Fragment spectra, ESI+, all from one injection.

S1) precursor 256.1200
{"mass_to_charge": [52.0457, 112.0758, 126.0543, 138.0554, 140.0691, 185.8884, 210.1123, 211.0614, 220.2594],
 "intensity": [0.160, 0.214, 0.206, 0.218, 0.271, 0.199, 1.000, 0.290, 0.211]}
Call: Precursor loses C2H7N to 211.0614. Small ions: 138.0554 C7H8NO2+, 112.0758 C6H10NO+. Formula: undetermined. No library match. Retention time: 32 s.

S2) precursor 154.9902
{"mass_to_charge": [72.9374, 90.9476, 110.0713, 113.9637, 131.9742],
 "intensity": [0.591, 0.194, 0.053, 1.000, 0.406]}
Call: Likely inorganic or metal-containing ion. (p = 0.80). Retention time: 34 s.

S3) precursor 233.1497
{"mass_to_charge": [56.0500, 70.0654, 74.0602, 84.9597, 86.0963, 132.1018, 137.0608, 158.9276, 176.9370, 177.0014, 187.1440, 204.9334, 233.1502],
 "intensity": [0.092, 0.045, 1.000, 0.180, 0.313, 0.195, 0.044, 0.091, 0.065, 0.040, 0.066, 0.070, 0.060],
 "annotation": ["C3H6N+", "C4H8N+", "C3H8NO+", "", "C5H12N+", "C6H14NO2+", "", "", "", "", "C9H19N2O2+", "", "precursor"]}
Call: Ion C10H21N2O4+, likely [M+H]+ of C10H20N2O4; structure open. Class: Carboxylic acids and derivatives. (p = 0.95). Retention time: 35 s.
Candidates for C10H20N2O4 [M+H]+, with the chance of each: Threonylleucine, CC(C)CC(NC(=O)C(N)C(C)O)C(=O)O, p=0.30; Thr-Ile, CCC(C)C(NC(=O)C(N)C(C)O)C(=O)O, p=0.10; other, p=0.60

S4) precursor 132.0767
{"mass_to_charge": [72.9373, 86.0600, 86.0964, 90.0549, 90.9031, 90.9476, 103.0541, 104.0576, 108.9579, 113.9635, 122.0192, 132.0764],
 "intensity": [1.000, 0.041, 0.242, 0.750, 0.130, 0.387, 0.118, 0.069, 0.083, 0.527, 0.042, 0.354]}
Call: Composition C4H10N3O2+; not identified further. Some main peaks are unassigned, so the spectrum may be mixed. Retention time: 29 s.

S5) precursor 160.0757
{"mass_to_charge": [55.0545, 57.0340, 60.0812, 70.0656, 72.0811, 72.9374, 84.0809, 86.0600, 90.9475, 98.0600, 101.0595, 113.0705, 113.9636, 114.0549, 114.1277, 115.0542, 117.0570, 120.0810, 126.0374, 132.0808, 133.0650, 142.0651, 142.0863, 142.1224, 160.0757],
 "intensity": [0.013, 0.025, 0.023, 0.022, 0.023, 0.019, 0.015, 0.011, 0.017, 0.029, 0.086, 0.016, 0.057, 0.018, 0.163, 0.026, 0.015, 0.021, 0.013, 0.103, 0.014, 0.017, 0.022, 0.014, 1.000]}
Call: Ion C10H10NO+, likely [M+H]+ of C10H9NO; structure open. Retention time: 29 s.

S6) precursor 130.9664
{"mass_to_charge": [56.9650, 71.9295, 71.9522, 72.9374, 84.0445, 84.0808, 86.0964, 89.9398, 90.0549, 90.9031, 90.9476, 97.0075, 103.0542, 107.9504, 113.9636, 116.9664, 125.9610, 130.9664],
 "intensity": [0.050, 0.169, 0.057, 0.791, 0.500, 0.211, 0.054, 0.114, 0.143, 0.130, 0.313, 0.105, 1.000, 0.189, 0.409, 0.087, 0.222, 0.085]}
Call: Likely iron adduct ion: FeC2H5NO2+. (p = 0.97). Retention time: 30 s.

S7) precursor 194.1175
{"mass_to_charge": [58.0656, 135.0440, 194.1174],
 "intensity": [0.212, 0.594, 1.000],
 "annotation": ["C3H8N+", "C8H7O2+", "precursor"]}
Call: [M]+ of C11H16NO2; best candidate, uncertain: (4-carboxyphenyl)methyl-trimethylazanium, C[N+](C)(C)Cc1ccc(C(=O)O)cc1. (p = 0.57). Retention time: 29 s.
Candidates for C11H16NO2 [M]+, with the chance of each: (4-carboxyphenyl)methyl-trimethylazanium, C[N+](C)(C)Cc1ccc(C(=O)O)cc1, p=0.57; (3-carboxyphenyl)methyl-trimethylazanium, C[N+](C)(C)Cc1cccc(C(=O)O)c1, p=0.06; other, p=0.37

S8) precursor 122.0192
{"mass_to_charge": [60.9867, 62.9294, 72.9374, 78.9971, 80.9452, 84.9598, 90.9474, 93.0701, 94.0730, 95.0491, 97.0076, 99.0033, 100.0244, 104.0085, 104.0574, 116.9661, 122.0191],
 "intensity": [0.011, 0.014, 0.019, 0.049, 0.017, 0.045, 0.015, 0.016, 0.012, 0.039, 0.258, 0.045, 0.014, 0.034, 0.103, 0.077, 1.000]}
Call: Precursor loses H2O to 104.0085. Formula: undetermined. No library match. Retention time: 34 s.

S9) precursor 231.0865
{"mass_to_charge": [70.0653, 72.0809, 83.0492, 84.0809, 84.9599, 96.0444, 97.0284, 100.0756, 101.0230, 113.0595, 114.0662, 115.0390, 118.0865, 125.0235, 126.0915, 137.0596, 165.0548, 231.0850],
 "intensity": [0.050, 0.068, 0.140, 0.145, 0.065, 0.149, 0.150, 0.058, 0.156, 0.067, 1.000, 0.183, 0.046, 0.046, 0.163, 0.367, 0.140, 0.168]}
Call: Small ions: 126.0915 C7H12NO+, 115.0390 C5H7O3+, 114.0662 C4H8N3O+, 113.0595 C6H9O2+, 101.0230 C4H5O3+, 100.0756 C5H10NO+, 97.0284 C5H5O2+, 96.0444 C5H6NO+, 84.0809 C5H10N+, 83.0492 C5H7O+, 72.0809 C4H10N+. Formula: undetermined. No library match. Retention time: 31 s.

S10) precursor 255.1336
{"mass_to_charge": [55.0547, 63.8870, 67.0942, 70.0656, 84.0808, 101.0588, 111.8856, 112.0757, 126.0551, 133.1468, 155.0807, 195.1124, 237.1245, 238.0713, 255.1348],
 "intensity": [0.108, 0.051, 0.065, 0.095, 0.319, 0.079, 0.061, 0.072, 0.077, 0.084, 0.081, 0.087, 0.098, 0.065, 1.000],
 "annotation": ["C4H7+", "", "", "C4H8N+", "C5H10N+", "C5H9O2+", "", "C6H10NO+", "C6H8NO2+", "", "C7H11N2O2+", "C10H15N2O2+", "", "", "precursor"]}
Call: Ion formula probably C12H19N2O4+. (p = 0.76). Retention time: 28 s.

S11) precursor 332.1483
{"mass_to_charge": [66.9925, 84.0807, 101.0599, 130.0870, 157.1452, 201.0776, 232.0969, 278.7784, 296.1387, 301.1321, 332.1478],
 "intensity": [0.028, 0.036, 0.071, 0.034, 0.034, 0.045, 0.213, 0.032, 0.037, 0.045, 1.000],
 "annotation": ["", "C5H10N+", "C5H9O2+", "C6H12NO2+", "", "C12H11NO2+•", "C13H14NO3+", "", "", "", "precursor"]}
Call: Ion formula probably C18H22NO5+. This scan alone may not settle the call. (p = 0.70). Retention time: 31 s.

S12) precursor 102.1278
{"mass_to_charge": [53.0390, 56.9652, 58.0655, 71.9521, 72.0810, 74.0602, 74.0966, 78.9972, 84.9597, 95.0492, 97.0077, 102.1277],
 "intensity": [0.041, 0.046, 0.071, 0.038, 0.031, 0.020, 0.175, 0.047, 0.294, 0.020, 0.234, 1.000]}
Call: Composition C6H16N+; not identified further. Retention time: 33 s.

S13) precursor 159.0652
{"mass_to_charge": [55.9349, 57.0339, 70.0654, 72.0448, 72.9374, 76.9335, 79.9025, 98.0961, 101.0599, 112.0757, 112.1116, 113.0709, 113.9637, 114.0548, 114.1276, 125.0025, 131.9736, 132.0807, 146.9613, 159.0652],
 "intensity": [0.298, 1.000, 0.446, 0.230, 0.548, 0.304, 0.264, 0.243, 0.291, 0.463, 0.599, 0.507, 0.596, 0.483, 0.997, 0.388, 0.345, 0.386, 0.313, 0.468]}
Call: Small ions: 114.0548 C5H8NO2+, 113.0709 C5H9N2O+, 101.0599 C5H9O2+, 57.0339 C3H5O+. Formula: undetermined. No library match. Retention time: 30 s.

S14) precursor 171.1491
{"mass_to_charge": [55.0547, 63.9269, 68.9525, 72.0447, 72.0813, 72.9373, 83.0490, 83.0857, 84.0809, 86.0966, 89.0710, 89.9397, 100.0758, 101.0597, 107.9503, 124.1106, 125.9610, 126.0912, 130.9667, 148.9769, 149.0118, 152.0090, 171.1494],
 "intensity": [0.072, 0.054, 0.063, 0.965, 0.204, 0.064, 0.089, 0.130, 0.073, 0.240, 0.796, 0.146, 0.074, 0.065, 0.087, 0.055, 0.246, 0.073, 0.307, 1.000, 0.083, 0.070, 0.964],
 "annotation": ["C4H7+", "", "", "C3H6NO+", "C4H10N+", "", "C5H7O+", "C6H11+", "C5H10N+", "C5H12N+", "C3H9N2O+", "", "C5H10NO+", "", "", "", "", "C7H12NO+", "", "", "", "", "precursor"]}
Call: Ion formula probably C9H19N2O+. (p = 0.86). Retention time: 32 s.

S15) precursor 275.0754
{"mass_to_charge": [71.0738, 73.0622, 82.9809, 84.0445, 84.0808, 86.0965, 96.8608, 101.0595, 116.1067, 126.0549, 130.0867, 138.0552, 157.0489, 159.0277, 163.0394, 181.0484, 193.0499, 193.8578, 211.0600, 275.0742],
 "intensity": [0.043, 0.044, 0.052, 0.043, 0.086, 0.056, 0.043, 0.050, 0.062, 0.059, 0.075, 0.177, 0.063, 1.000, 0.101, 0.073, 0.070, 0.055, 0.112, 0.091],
 "annotation": ["", "", "", "C4H6NO+", "C5H10N+", "", "", "C5H9O2+", "", "C6H8NO2+", "", "C7H8NO2+", "", "C5H4N4NaO+", "", "C8H6N4Na+", "", "", "C9H8N4NaO+", "precursor"]}
Call: [M+Na]+ of C10H12N4O4; best candidate, uncertain: Deoxyinosine, O=c1[nH]cnc2c1ncn2C1CC(O)C(CO)O1. This scan alone may not settle the call. (p = 0.64). Retention time: 29 s.
Candidates for C10H12N4O4 [M+Na]+, with the chance of each: Deoxyinosine, O=c1[nH]cnc2c1ncn2C1CC(O)C(CO)O1, p=0.64; other, p=0.36

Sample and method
Source: Rattus
Mass spectrometer: Q Exactive
Preparation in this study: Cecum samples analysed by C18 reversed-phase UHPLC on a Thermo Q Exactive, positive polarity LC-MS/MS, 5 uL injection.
Material: cecum
Method: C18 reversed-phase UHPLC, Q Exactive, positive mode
Project: SEED - Rat Cecum
Keywords: SEED, CMI, rat, cecum
